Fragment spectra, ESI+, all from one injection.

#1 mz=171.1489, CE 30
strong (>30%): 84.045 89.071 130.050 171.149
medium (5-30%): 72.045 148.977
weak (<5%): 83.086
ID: Tentative composition C9H19N2O+. Eluted at 10.8 min.

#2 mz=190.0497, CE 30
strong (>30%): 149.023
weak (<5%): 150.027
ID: Tentative composition C10H8NO3+. Estimated probability 0.57. Eluted at 10.9 min.
Fragment ions: 149.023 = C8H5O3+ (loss of C2H3N)

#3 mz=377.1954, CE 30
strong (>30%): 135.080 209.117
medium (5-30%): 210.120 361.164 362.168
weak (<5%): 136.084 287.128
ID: [M+H]+ of C21H28O6, probably Bisphenol A bis(2,3-dihydroxypropyl) ether, CC(C)(c1ccc(OCC(O)CO)cc1)c1ccc(OCC(O)CO)cc1. Class: Benzene and substituted derivatives. Estimated probability 0.83. Eluted at 10.9 min.
Candidates for C21H28O6 [M+H]+, with the chance of each: 83% Bisphenol A bis(2,3-dihydroxypropyl) ether, CC(C)(c1ccc(OCC(O)CO)cc1)c1ccc(OCC(O)CO)cc1 | 17% not listed
Fragment ions: 361.164 = C20H25O6+ (loss of CH4) | 287.128 = C17H19O4+ (loss of C4H10O2) | 209.117 = C12H17O3+ | 135.080 = C9H11O+

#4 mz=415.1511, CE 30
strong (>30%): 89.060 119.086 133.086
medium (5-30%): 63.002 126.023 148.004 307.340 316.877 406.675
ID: [M+K]+ of C21H28O6, probably Bisphenol A bis(2,3-dihydroxypropyl) ether, CC(C)(c1ccc(OCC(O)CO)cc1)c1ccc(OCC(O)CO)cc1. Class: Benzene and substituted derivatives. This ion alone may not settle the call. Estimated probability 0.82. Eluted at 10.9 min.
Fragment ions: 119.086 = C9H11+

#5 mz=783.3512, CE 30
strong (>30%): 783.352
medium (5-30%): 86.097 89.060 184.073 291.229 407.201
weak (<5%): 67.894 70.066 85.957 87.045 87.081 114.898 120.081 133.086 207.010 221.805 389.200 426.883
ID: Low-mass fragments fit 133.086 C6H13O3+, 120.081 C8H10N+, 89.060 C4H9O2+, 87.045 C4H7O2+, 86.097 C5H12N+, 70.066 C4H8N+. Often a marker: 133.086 (polyethylene glycol unit), 120.081 (phenylalanine immonium), 89.060 (polyethylene glycol unit); isomers are possible. Eluted at 10.9 min.

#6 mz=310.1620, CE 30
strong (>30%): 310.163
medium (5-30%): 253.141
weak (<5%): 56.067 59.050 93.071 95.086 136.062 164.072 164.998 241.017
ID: C14H25NNaO5+; most likely C14H25NO5 as [M+Na]+. No structure assigned. Class: Carboxylic acids and derivatives. This ion alone may not settle the call. Estimated probability 0.80. Eluted at 10.9 min.
Fragment ions: 310.163 = C14H25NNaO5+ (precursor) | 253.141 = C12H22NaO4+ (loss of C2H3NO) | 164.072 = C9H10NO2+ | 95.086 = C7H11+ | 93.071 = C7H9+ | 59.050 = C3H7O+

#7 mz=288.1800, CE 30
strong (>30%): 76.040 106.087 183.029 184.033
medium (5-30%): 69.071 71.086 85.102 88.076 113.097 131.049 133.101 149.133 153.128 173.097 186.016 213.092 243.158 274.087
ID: C14H26NO5+; most likely C14H25NO5 as [M+H]+. No structure assigned. Class: Carboxylic acids and derivatives. This scan alone may not settle the call. Estimated probability 0.79. Eluted at 10.9 min.
Fragment ions: 173.097 = C12H13O+ | 153.128 = C10H17O+ | 149.133 = C11H17+ | 133.101 = C10H13+ | 131.049 = C9H7O+ | 113.097 = C7H13O+ | 106.087 = C4H12NO2+ | 88.076 = C4H10NO+ | 85.102 = C6H13+ | 76.040 = C2H6NO2+ | 71.086 = C5H11+ | 69.071 = C5H9+

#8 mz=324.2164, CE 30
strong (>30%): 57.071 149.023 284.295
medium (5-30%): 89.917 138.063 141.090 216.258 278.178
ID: C18H30NO4+; most likely C18H26O4 as [M+NH4]+. No structure assigned. This scan alone may not settle the call. Estimated probability 0.79. Eluted at 10.9 min.
Candidates for C18H26O4 [M+NH4]+, with the chance of each: 22% Dipentyl phthalate, CCCCCOC(=O)c1ccccc1C(=O)OCCCCC | 3% CC(C)CCCOC(=O)c1ccccc1C(=O)OCC(C)C | 3% Monoisodecyl phthalate, CC(C)CCCCCCCOC(=O)c1ccccc1C(=O)O | 72% not listed
Fragment ions: 149.023 = C8H5O3+ | 57.071 = C4H9+

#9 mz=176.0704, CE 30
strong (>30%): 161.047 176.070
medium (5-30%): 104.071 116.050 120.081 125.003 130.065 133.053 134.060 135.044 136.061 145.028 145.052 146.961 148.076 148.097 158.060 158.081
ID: C10H10NO2+; most likely C10H9NO2 as [M+H]+. No structure assigned. Estimated probability 0.77. Eluted at 10.9 min.
Fragment ions: 176.070 = C10H10NO2+ (precursor) | 161.047 = C9H7NO2+• | 158.060 = C10H8NO+ (loss of H2O) | 148.076 = C9H10NO+ (loss of CO) | 145.028 = C9H5O2+ (loss of CH5N) | 135.044 = C8H7O2+ (loss of C2H3N) | 134.060 = C8H8NO+ (loss of C2H2O) | 133.053 = C8H7NO+• | 130.065 = C9H8N+ (loss of CH2O2) | 120.081 = C8H10N+ (loss of C2O2) | 116.050 = C8H6N+ (loss of C2H4O2)

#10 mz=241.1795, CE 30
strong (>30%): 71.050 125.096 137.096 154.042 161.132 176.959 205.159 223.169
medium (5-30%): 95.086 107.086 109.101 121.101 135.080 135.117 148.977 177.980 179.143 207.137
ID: C14H25O3+; most likely C14H24O3 as [M+H]+. No structure assigned. Estimated probability 0.85. Eluted at 10.9 min.
Fragment ions: 223.169 = C14H23O2+ (loss of H2O) | 205.159 = C14H21O+ (loss of 2 H2O) | 179.143 = C12H19O+ (loss of C2H6O2) | 161.132 = C12H17+ (loss of C2H8O3) | 137.096 = C9H13O+ | 135.117 = C10H15+ | 125.096 = C8H13O+ | 121.101 = C9H13+ | 109.101 = C8H13+ | 107.086 = C8H11+ | 95.086 = C7H11+ | 71.050 = C4H7O+

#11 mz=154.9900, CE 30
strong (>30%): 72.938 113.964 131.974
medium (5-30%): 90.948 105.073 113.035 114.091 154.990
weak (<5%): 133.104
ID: Reads as inorganic or metal-containing ion. Estimated probability 0.80. Eluted at 10.9 min.

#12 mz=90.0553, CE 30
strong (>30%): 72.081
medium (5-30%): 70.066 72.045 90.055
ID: Composition C3H8NO2+; not identified further. Much of the strong signal is not assigned to this ion. Eluted at 10.9 min.

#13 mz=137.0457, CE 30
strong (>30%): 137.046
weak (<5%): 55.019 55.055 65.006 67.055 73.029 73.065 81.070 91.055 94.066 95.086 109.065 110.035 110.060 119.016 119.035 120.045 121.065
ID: Composition C5H5N4O+; not identified further. Eluted at 10.9 min.

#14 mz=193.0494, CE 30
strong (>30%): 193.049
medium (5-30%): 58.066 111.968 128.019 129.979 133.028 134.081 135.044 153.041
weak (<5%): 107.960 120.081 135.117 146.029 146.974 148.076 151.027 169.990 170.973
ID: Losses from the precursor: C2H4O2 to 133.028. Low-mass fragments fit 58.066 C3H8N+. Eluted at 10.9 min.

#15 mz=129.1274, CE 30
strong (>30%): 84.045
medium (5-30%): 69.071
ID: Tentative composition C8H17O+. This ion alone may not settle the call. Much of the strong signal is not assigned to this ion. Eluted at 10.9 min.

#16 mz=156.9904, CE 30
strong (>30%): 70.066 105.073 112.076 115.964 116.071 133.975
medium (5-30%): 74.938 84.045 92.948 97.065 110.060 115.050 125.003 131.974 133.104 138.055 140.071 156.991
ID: Unknown. Eluted at 10.9 min.

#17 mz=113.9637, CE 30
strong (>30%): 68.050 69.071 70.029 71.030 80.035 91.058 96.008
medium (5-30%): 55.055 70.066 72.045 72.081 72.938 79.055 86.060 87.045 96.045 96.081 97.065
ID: Unknown. The spectrum may be mixed. Eluted at 10.9 min.

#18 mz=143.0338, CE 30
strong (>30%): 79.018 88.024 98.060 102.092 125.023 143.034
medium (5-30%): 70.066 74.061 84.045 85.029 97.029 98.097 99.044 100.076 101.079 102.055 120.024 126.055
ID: Losses from the precursor: H2O to 125.023, CO2 to 99.044, CH2O2 to 97.029, CH2O2 + H2O to 79.018. Low-mass fragments fit 125.023 C6H5O3+, 99.044 C5H7O2+, 97.029 C5H5O2+, 85.029 C4H5O2+, 79.018 C5H3O+. Eluted at 10.9 min.

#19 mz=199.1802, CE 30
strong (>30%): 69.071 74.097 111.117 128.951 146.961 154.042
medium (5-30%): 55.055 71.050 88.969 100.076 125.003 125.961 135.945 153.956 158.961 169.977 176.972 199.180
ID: Tentative composition C11H23N2O+. Much of the strong signal is not assigned to this ion. The spectrum may be mixed. Eluted at 10.9 min.

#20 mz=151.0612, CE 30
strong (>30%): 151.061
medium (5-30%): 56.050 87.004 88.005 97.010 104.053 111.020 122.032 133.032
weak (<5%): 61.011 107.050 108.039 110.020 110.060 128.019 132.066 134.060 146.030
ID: Tentative composition C6H7N4O+. This spectrum alone may not be enough to confirm it. The spectrum may be mixed. Eluted at 10.9 min.

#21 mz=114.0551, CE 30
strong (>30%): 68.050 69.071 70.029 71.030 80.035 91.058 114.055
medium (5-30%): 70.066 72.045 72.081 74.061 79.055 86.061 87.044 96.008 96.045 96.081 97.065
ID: Tentative composition C5H8NO2+. This scan alone may not settle the call. The spectrum may be mixed. Eluted at 10.9 min.

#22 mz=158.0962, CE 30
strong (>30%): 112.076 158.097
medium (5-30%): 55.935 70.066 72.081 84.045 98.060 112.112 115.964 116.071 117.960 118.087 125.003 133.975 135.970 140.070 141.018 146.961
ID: Low-mass fragments fit 70.066 C4H8N+. Often a marker: 70.066 (proline immonium); isomers are possible. The spectrum may be mixed. Eluted at 10.9 min.

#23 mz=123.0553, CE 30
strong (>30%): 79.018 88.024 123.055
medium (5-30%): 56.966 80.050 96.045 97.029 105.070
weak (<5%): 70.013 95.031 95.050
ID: C6H7N2O+; most likely C6H6N2O as [M+H]+. No structure assigned. Eluted at 11.0 min.

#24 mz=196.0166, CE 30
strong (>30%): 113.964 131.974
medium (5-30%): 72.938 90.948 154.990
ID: Reads as inorganic or metal-containing ion. Estimated probability 0.80. Eluted at 11.0 min.

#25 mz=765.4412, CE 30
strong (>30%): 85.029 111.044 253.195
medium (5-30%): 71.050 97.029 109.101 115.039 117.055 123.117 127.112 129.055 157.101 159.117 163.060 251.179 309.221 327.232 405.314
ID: Tentative composition C41H65O13+. Estimated probability 0.78. Eluted at 11.0 min.
Fragment ions: 327.232 = C22H31O2+ | 309.221 = C22H29O+ | 253.195 = C19H25+ | 251.179 = C19H23+ | 163.060 = C6H11O5+ | 159.117 = C12H15+ | 157.101 = C12H13+ | 129.055 = C6H9O3+ | 127.112 = C8H15O+ | 123.117 = C9H15+ | 117.055 = C5H9O3+ | 115.039 = C5H7O3+ | 111.044 = C6H7O2+ | 109.101 = C8H13+ | 97.029 = C5H5O2+ | 85.029 = C4H5O2+ | 71.050 = C4H7O+

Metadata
Organism or sample type: Mus musculus
Mass spectrometer: Thermo Q Exactive Orbitrap
Treatment: sham surgery
Method: positive mode
Material: kidney
Time: day 21 after surgery
Strain: C57BL/6
Dataset: The metabolomic resetting effect of FG4592 in AKI to CKD transition-day 21
Repository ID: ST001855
